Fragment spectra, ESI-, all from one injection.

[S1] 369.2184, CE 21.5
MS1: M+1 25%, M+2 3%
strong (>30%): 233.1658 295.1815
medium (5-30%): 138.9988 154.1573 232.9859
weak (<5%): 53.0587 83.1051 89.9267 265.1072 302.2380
Tentative composition C22H29N2O3-. This scan alone may not settle the call. Elutes at 29.9 min.
Fragment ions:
m/z 295.1815 C19H23N2O- loss of C3H6O2
m/z 233.1658 C14H21N2O-

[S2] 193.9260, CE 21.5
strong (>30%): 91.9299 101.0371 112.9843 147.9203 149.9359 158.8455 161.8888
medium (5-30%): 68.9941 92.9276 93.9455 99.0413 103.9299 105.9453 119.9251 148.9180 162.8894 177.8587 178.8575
Reads as inorganic or metal-containing ion. The spectrum may be mixed. Elutes at 29.9 min.

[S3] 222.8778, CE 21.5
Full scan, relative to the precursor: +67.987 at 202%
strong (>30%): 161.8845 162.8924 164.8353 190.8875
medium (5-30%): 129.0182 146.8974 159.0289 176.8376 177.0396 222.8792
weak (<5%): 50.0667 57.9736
Reads as inorganic or metal-containing ion. Elutes at 29.9 min.

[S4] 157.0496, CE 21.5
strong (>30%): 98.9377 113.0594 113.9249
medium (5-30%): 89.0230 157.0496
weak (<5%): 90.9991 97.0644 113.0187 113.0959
Reads as inorganic or metal-containing ion. This scan alone may not settle the call. The spectrum may be mixed. Elutes at 30.0 min.

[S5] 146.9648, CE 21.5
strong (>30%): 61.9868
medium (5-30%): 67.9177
Reads as inorganic or metal-containing ion. This scan alone may not settle the call. Elutes at 30.0 min.

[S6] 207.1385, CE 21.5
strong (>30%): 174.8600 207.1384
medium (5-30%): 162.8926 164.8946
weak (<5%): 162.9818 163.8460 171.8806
Reads as inorganic or metal-containing ion. The spectrum may be mixed. Elutes at 30.0 min.

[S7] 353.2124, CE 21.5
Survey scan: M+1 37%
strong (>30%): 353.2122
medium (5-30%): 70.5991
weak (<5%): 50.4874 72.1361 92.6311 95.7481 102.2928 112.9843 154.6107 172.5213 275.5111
Tentative composition C23H29O3-. This scan alone may not settle the call. Elutes at 30.0 min.

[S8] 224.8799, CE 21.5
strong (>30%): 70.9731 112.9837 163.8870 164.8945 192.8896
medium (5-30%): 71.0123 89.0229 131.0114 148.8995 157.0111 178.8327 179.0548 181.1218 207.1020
Reads as inorganic or metal-containing ion. The spectrum may be mixed. Elutes at 30.0 min.

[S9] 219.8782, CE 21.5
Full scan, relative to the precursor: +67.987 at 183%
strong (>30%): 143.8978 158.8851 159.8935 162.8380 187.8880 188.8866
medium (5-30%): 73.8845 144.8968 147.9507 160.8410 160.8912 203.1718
Reads as inorganic or metal-containing ion. Elutes at 30.0 min.

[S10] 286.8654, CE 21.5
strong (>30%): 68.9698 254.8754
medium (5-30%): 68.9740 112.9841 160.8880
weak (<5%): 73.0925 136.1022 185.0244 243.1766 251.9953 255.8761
Reads as inorganic or metal-containing ion. Elutes at 30.0 min.

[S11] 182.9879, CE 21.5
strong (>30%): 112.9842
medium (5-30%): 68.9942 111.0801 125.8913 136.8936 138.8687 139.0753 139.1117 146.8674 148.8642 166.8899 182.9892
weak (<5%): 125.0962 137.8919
Reads as inorganic or metal-containing ion. The spectrum may be mixed. Elutes at 30.0 min.

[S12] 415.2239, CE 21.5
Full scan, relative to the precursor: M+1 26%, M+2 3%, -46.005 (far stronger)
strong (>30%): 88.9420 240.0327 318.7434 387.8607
Tentative composition C23H31N2O5-. Much of the strong signal is not assigned to this ion. Elutes at 30.0 min.

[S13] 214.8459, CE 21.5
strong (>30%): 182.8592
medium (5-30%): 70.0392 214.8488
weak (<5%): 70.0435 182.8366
Reads as inorganic or metal-containing ion. The spectrum may be mixed. Elutes at 30.0 min.

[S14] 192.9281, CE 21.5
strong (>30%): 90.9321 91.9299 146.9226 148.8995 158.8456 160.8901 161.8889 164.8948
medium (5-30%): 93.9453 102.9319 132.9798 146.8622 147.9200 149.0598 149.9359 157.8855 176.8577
Reads as inorganic or metal-containing ion. The spectrum may be mixed. Elutes at 30.0 min.

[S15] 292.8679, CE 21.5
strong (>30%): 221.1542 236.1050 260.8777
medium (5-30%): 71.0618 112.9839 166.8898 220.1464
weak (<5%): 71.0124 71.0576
Reads as inorganic or metal-containing ion. The spectrum may be mixed. Elutes at 30.1 min.

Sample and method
Organism: Solanum lycopersicum
Acquired on: Thermo Q Exactive Plus Orbitrap
Run details: extract: isopropanol/chloroform/methanol lipid extraction; method: C30 reversed phase, negative mode; material: roots; treatment: control (no waterlogging); strain: Moneymaker; chromatography: Reversed phase; Thermo Accucore C30 (150 x 2.1mm,2.6um)
Project: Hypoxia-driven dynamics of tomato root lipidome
